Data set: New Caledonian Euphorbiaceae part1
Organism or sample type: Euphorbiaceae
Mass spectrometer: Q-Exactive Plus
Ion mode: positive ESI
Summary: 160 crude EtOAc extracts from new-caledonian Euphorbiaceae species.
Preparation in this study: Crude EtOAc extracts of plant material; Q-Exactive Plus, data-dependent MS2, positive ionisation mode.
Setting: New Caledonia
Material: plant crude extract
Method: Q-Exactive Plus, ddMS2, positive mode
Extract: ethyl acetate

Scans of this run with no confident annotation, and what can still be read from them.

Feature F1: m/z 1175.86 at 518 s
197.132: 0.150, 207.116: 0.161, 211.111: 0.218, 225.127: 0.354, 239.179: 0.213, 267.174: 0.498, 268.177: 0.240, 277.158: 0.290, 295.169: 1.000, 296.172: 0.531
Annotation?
Unassigned.

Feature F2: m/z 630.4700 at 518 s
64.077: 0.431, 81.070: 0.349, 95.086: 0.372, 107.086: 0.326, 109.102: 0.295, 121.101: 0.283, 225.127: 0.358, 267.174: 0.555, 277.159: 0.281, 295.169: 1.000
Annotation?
Small ions: 109.102 C8H13+, 107.086 C8H11+, 95.086 C7H11+, 81.070 C6H9+.

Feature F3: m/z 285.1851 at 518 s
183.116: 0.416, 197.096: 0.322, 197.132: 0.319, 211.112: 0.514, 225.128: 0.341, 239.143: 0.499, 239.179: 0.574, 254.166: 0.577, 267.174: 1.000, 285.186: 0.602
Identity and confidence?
Unassigned.
